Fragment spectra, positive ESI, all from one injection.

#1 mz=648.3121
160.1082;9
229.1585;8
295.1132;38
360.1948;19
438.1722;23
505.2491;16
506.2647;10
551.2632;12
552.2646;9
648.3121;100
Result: No formula scored well. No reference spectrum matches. tR 188 s.

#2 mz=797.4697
133.1013;16
141.0163;58 "C6H5O4+"
163.0584;29 "C6H11O5+"
173.1305;17 "C13H17+"
229.1950;18
423.3563;80 "C30H47O+"
424.3653;29 "C30H48O+•"
441.3710;100 "C30H49O2+"
442.3730;52
599.3973;28 "C29H59O12+"
Result: Ion C42H69O14+, likely [M+H]+ of C42H68O14; structure open. This scan alone may not settle the call. Confidence 0.80. tR 218 s.
Chance of each structure for C42H68O14 [M+H]+: Soyasaponin III, CC1(C)CC(O)C2(C)CCC3(C)C(=CCC4C5(C)CCC(OC6OC(C(=O)O)C(O)C(O)C6OC6OC(CO)C(O)C(O)C6O)C(C)(CO)C5CCC43C)C2C1: 31%; CC1(C)CC2C3=CCC4C5(C)CCC(OC6OC(C(=O)O)C(O)C(O)C6OC6OC(CO)C(O)C(O)C6O)C(C)(CO)C5CCC4(C)C3(C)CCC2(C)CC1O: 11%; other: 58%

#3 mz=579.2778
110.0699;5 "C5H8N3+"
138.0516;11 "C5H9NNaO2+"
176.1075;6
178.1329;7 "C10H16N3+"
188.0679;8 "C11H10NO2+"
279.1485;5
335.1529;13
432.2096;20
576.3320;5
579.2747;100 "C29H40N4NaO7+ precursor"
Result: Best ion formula, uncertain: C29H40N4NaO7+. Another ion of the same compound would help confirm this. Confidence 0.68. tR 203 s.

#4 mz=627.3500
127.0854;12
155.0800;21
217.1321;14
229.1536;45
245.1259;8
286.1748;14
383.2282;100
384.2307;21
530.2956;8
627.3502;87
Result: Tentative formulas, best first: C37H47N4O5+ (score 0.11, explains 90%). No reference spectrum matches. tR 158 s.

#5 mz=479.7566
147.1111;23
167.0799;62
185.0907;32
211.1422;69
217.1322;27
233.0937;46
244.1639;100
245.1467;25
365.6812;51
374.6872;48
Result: Low-mass fragments fit 147.1111 C6H15N2O2+. No formula scored well. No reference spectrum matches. tR 144 s.

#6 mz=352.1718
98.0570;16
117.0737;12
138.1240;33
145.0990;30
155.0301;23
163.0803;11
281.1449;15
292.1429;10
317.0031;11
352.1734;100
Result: Low-mass fragments fit 145.0990 C11H13+. No formula scored well. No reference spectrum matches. tR 223 s.

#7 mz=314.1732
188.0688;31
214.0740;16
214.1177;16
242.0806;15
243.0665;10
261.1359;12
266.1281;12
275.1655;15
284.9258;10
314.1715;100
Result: Ion formula C17H25NNaO3+; adduct and structure open. Another ion of the same compound would help confirm this. tR 227 s.

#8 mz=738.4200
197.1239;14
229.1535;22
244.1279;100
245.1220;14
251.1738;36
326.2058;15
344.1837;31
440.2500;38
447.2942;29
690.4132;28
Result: Losses from the precursor: CH4S to 690.4132. No formula scored well. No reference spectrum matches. tR 185 s.

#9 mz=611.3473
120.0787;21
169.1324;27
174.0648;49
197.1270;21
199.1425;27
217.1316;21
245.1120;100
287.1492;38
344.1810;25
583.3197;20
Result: Low-mass fragments fit 169.1324 C9H17N2O+. No formula scored well. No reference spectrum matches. tR 169 s.

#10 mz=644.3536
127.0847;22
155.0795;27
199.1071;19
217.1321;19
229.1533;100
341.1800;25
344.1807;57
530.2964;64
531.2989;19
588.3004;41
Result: No formula scored well. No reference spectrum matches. tR 159 s.

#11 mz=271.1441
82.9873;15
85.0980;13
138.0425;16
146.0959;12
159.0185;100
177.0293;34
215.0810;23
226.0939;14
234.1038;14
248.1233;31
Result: Losses from the precursor: C4H8 to 215.0810. Low-mass fragments fit 146.0959 C10H12N+. No formula scored well. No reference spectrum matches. tR 215 s.

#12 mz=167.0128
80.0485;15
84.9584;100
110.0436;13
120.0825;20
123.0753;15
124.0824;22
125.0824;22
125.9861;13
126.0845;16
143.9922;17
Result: Reads as calcium adduct ion (CaC5H7N2O2+). This scan alone may not settle the call. Confidence 0.76. tR 369 s.

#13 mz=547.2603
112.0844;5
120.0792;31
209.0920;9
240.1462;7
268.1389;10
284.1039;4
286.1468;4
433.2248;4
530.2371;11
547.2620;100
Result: No formula scored well. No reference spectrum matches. tR 79 s.

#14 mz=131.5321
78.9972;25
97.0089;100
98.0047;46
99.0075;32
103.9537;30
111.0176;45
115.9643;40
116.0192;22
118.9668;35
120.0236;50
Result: No formula scored well. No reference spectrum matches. tR 424 s.

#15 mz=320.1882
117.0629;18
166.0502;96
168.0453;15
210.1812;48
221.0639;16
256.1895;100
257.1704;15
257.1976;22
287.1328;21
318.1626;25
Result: Ion formula C15H30NO4S+; adduct and structure open. This scan alone may not settle the call. tR 196 s.

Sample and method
Mass spectrometer: maXis
Sample: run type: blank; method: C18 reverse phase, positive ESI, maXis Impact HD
Title: HMP cultures full set
Accession: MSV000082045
